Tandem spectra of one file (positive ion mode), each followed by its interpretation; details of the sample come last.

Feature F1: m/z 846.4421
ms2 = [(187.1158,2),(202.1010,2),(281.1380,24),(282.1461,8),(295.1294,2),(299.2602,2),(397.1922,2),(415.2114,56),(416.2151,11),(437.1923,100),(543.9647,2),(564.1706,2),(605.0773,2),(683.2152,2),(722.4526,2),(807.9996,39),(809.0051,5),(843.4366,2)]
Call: Best ion formula, uncertain: C48H64NO12+. This ion alone may not settle the call. Observed at 5.8 min.

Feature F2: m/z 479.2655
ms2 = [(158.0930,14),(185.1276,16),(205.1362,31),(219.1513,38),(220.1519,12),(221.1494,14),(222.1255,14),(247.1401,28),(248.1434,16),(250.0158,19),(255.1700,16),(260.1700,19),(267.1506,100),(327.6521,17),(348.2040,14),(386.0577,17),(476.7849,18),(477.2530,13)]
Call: Best ion formula, uncertain: C27H35N4O4+. Observed at 5.8 min.

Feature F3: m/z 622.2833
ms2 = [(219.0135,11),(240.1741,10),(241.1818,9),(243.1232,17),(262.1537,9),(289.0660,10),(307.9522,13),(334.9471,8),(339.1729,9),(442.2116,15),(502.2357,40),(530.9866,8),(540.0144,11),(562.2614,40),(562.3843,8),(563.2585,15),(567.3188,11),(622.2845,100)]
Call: Best ion formula, uncertain: C29H45NNaO12+. A better scan would help confirm this. Observed at 5.9 min.

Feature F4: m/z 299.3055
ms2 = [(189.0183,3),(194.0677,2),(210.1332,1),(211.2017,8),(212.2067,3),(217.0375,4),(240.2326,5,"C15H30NO+ loss of C3H9N"),(263.1175,4),(268.2632,100,"C17H34NO+ loss of CH5N"),(269.1711,1),(269.2666,16),(270.2690,2),(271.0256,2),(282.2758,10),(294.1566,2),(299.3067,2,"precursor")]
Call: Ion C18H39N2O+, likely [M+H]+ of C18H38N2O; structure open. A better scan would help confirm this. Observed at 6.0 min.

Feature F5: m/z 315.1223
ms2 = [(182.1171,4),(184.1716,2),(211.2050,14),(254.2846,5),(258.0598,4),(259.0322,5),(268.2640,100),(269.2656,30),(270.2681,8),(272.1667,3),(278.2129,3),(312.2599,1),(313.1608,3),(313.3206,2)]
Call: Best ion formula, uncertain: C18H19O5+. A better scan would help confirm this. Much of the strong signal is not assigned to this ion. Observed at 6.0 min.

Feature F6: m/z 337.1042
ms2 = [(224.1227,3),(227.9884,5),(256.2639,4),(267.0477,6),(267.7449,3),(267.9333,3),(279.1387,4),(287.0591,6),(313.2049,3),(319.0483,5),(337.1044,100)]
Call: Best ion formula, uncertain: C18H18NaO5+. This ion alone may not settle the call. Observed at 6.0 min.

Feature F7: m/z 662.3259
ms2 = [(190.1256,14),(290.0359,21),(292.1176,13,"C15H18NO5+"),(305.1475,18,"C12H27NaO5P+"),(326.0703,17),(326.3029,16),(383.0756,13),(392.7412,17),(439.2205,25,"C21H37NaO6P+"),(457.2316,100,"C21H39NaO7P+"),(458.2423,32,"C23H39O7P+•"),(459.2285,16,"C26H36O5P+"),(501.0367,13),(503.3176,17,"C24H48NaO9+"),(578.2743,23,"C26H45NO11P+ loss of C3H9NaO"),(603.3105,15),(604.0751,16),(626.3105,28)]
Call: Best ion formula, uncertain: C29H54NNaO12P+. This ion alone may not settle the call. Observed at 6.1 min.

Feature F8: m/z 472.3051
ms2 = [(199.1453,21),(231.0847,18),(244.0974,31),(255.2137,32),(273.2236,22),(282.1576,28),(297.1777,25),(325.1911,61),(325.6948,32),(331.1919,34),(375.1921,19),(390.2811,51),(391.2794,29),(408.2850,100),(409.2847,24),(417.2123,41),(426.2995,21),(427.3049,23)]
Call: Tentatively Borrelidin, CC1CC(C)CC(C)C(O)C(C#N)=CC=CCC(C2CCCC2C(=O)O)OC(=O)CC(O)C(C)C1 or a related isomer (C28H43NO6, [M+H-H2O]+). Much of the strong signal is not assigned to this ion. Observed at 6.1 min.

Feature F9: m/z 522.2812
ms2 = [(204.1328,6),(245.0946,9,"C11H18O4P+"),(263.2391,8),(286.9579,7),(311.0505,7),(312.0421,8),(321.1976,8),(337.2737,100,"C21H37O3+"),(338.2844,7),(350.2676,13,"C21H36NO3+"),(351.2976,6),(368.9684,7),(371.0892,8),(414.9876,6),(420.2735,8,"C24H38NO5+"),(425.1840,8),(431.1769,7),(433.9432,12)]
Call: A weak lead: LPS 18:2, C24H44NO9P, [M+H]+. Observed at 6.1 min.

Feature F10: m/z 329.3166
ms2 = [(223.0643,8),(225.0439,9),(266.2454,5),(268.2633,100,"C17H34NO+ loss of C2H7NO"),(269.2659,33),(269.8452,2),(270.2672,14),(270.9442,3),(296.1996,3),(297.0880,5),(327.3433,6)]
Call: Ion C19H41N2O2+, likely [M+H]+ of C19H40N2O2; structure open. A better scan would help confirm this. Observed at 6.2 min.
Candidates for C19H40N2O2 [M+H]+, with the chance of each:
- N,N-dimethyl-3-(tetradecanoylamino)propan-1-amine oxide, CCCCCCCCCCCCCC(=O)NCCC[N+](C)(C)[O-], p=42%
- none of these, p=58%

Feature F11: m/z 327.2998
ms2 = [(209.1527,7),(230.1159,6),(233.0225,7),(243.0566,9),(266.0107,6),(268.2632,100,"C17H34NO+ loss of C2H5NO"),(269.2636,4),(270.7451,3),(284.2390,5),(308.2570,8),(315.1659,7),(325.2439,5)]
Call: Best ion formula, uncertain: C19H39N2O2+. Observed at 6.2 min.

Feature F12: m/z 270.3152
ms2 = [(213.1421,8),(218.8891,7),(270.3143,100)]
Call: Best ion formula, uncertain: C18H40N+. A better scan would help confirm this. Observed at 6.2 min.

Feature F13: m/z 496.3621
ms2 = [(199.1458,12),(219.1497,18),(234.1537,8),(236.1487,100,"C10H22NO5+"),(238.1557,9),(250.9212,9),(272.1381,9),(273.1977,7),(284.9390,9),(351.1526,12),(414.9089,7),(418.2191,13),(435.3814,7),(466.7981,9),(476.2584,8),(478.3571,16),(480.3543,10),(496.3653,42,"precursor")]
Call: Best ion formula, uncertain: C28H50NO6+. Observed at 6.3 min.

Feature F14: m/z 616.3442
ms2 = [(188.0913,13,"C8H14NO4+"),(282.1563,6),(313.2720,100,"C19H37O3+"),(313.3338,6),(314.2779,26),(327.1727,6),(355.9176,6),(357.1427,6),(360.1782,6,"C13H31NO8P+"),(417.2364,8),(437.1873,6),(466.2076,7),(476.2615,10,"C19H43NO10P+"),(499.2997,7),(502.2493,7),(514.2913,11,"C26H45NO7P+"),(532.2955,14),(541.0330,6)]
Call: Best ion formula, uncertain: C27H55NO12P+. Class: Glycerophospholipids. Observed at 6.3 min.
Candidates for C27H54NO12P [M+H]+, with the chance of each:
- CCCCCCCCCCCCCCCC(=O)OC(CO)COP(=O)(O)OCCNCC1(O)OCC(O)C(O)C1O, p=8%
- CCCCCCCCCCCCCCCC(=O)OCC(O)COP(=O)(O)OCCNCC1(O)OCC(O)C(O)C1O, p=6%
- none of these, p=86%

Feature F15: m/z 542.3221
ms2 = [(177.0853,5),(218.9491,5),(319.1898,4),(337.2747,8,"C21H37O3+"),(338.2778,5),(394.0175,8),(424.4625,6),(439.2152,11),(445.1927,4),(473.9072,6),(483.2465,100,"C23H41NaO7P+ loss of C3H9N"),(484.2490,36),(485.2903,6),(496.3361,5),(498.2090,5),(510.8410,4),(523.1906,5),(542.3261,11,"precursor")]
Call: Ion C26H50NNaO7P+, likely [M+Na]+ of C26H50NO7P; structure open. Class: Glycerophospholipids. Observed at 6.3 min.

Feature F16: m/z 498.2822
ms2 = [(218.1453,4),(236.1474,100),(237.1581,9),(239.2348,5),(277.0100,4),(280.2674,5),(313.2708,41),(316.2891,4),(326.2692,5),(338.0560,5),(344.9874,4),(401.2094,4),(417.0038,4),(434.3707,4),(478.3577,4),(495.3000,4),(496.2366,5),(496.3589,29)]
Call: Best ion formula, uncertain: C22H45NO9P+. A better scan would help confirm this. Observed at 6.4 min.

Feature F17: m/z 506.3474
ms2 = [(200.1289,1),(202.1450,2),(204.1196,1),(218.1353,2),(236.1487,100,"C10H22NO5+"),(237.1526,16),(251.1656,1),(264.1378,1),(267.1454,2),(295.1479,1),(313.1888,2),(331.1992,30),(332.2013,5),(444.3544,2),(488.3347,11,"C29H46NO5+ loss of H2O"),(489.3405,3),(506.3469,66,"precursor")]
Call: Likely the lipid LDGTS 19:5 (C29H47NO6, [M+H]+). Observed at 6.4 min.

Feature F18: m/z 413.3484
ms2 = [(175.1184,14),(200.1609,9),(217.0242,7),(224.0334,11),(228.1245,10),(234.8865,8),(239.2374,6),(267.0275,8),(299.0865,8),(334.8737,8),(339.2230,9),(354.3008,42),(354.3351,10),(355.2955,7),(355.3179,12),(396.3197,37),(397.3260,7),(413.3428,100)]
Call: No confident match or formula. Observed at 6.4 min.

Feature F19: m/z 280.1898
ms2 = [(165.1193,2),(182.1174,3),(183.0992,3),(194.0810,3),(195.0898,7),(196.0888,2),(211.0709,3),(215.0678,2),(216.0305,1),(224.1282,100,"C12H18NO3+ loss of C4H8"),(225.1339,19),(226.1354,1),(226.9096,2),(243.9854,3),(260.2195,1),(262.0592,2),(280.1919,55,"precursor")]
Call: Ion C16H26NO3+, likely [M+H]+ of C16H25NO3; structure open. A better scan would help confirm this. Observed at 6.5 min.

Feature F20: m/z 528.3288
ms2 = [(170.0565,2),(199.1081,2),(250.1280,2),(266.1131,3),(382.9886,2),(393.1929,2),(414.4592,2),(425.2602,12),(426.2713,7),(441.2599,100,"C25H38NaO5+ loss of C4H9NO"),(441.6936,2),(442.2640,23),(443.2645,3),(449.1938,2),(454.2948,2),(493.2793,2),(512.3268,2),(528.3315,2,"precursor")]
Call: A weak lead: LDGTS 19:5, C29H47NO6, [M+Na]+. This ion alone may not settle the call. Observed at 6.5 min.

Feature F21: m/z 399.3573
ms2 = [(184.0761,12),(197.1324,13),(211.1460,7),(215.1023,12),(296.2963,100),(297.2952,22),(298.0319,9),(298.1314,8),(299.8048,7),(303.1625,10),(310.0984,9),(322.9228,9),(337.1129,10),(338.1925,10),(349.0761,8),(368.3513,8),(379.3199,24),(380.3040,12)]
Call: Best ion formula, uncertain: C23H47N2O3+. Observed at 6.5 min.

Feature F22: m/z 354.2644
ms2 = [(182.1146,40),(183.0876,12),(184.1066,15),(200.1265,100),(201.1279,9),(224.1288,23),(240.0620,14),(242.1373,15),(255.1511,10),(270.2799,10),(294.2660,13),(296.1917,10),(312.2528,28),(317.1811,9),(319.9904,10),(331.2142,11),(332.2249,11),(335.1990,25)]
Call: Best ion formula, uncertain: C20H36NO4+. Observed at 6.6 min.

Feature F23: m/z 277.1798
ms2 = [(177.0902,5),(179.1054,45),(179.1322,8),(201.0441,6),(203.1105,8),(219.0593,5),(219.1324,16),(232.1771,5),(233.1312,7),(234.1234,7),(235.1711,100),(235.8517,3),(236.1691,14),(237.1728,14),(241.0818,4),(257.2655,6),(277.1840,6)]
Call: Composition C17H25O3+; not identified further. A better scan would help confirm this. Observed at 6.8 min.

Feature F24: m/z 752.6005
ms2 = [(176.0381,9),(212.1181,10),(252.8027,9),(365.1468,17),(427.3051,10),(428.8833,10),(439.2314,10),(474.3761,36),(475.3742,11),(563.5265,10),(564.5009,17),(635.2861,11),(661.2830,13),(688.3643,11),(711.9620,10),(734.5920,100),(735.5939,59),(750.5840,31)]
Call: Best ion formula, uncertain: C44H82NO8+. A better scan would help confirm this. Observed at 6.8 min.

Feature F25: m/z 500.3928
ms2 = [(212.1090,2),(219.1413,2),(236.1484,100,"C10H22NO5+"),(237.1474,6,"C14H21O3+"),(238.1627,3),(278.1291,3),(280.9020,3),(283.1597,3),(294.9131,2),(314.2814,3),(332.9278,3),(343.8110,4),(345.9872,4),(406.2672,3),(426.0077,2),(482.3855,12,"C28H52NO5+ loss of H2O"),(498.2789,2),(500.3936,27,"precursor")]
Call: Ion C28H54NO6+, likely [M+H]+ of C28H53NO6; structure open. Observed at 7.0 min.

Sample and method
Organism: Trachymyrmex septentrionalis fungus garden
Acquired on: maXis
Study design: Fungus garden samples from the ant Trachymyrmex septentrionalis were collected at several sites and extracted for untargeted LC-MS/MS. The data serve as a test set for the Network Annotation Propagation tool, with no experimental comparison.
Extract: dichloromethane/methanol
Method: C18 reversed phase, ESI, maXis Q-TOF
Material: fungus garden
Project: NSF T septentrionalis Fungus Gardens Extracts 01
